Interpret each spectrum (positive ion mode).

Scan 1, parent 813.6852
184.0521:999 618.6264:54 650.6602:44[C46H84N+ (CH10NO6P lost)] 651.6522:125 689.6334:65[C40H86N2O4P+ (C7H8O2 lost)] 753.6423:114 783.4741:242 784.3616:178 795.7284:244
Result: Likely the lipid SM 42:2;O2 (C47H93N2O6P, [M+H]+). This scan alone may not settle the call. Elutes at 23.8 min.

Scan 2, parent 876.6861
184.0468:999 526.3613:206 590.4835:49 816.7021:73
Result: Tentative composition C52H95NO7P+. This scan alone may not settle the call. Elutes at 23.7 min.

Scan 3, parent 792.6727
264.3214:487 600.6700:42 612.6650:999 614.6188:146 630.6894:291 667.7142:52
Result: The ion is C48H90NO7+. This scan alone may not settle the call. Elutes at 23.5 min.

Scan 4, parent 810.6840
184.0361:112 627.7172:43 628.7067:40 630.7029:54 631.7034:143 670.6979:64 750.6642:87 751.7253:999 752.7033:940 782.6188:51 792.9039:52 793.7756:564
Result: Tentative composition C48H92NO8+. This scan alone may not settle the call. Some main peaks are unassigned, so the spectrum may be mixed. Elutes at 23.5 min.

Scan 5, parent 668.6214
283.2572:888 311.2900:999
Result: The ion is C41H82NO5+. This scan alone may not settle the call. Some main peaks are unassigned, so the spectrum may be mixed. Elutes at 23.6 min.

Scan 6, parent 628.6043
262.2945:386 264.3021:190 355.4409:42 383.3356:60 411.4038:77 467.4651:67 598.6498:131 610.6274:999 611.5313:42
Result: The ion is C42H78NO2+. This scan alone may not settle the call. Some main peaks are unassigned, so the spectrum may be mixed. Elutes at 23.7 min.

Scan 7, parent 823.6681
146.9827:150[C2H5NaO4P+] 640.6039:999 641.6073:372 764.5977:448[C43H84NNaO6P+ (C3H9N lost)] 765.6000:185
Result: Ion C46H93N2NaO6P+, likely [M+Na]+ of C46H93N2O6P; structure open. Class: Sphingolipids. Elutes at 23.7 min.

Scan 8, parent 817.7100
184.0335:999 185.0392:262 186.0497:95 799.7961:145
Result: Tentative composition C47H96N2O6P+. What was isolated is the M+2 isotope of that ion. Elutes at 23.5 min.

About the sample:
Instrument: LTQ Velos ETD
Sample: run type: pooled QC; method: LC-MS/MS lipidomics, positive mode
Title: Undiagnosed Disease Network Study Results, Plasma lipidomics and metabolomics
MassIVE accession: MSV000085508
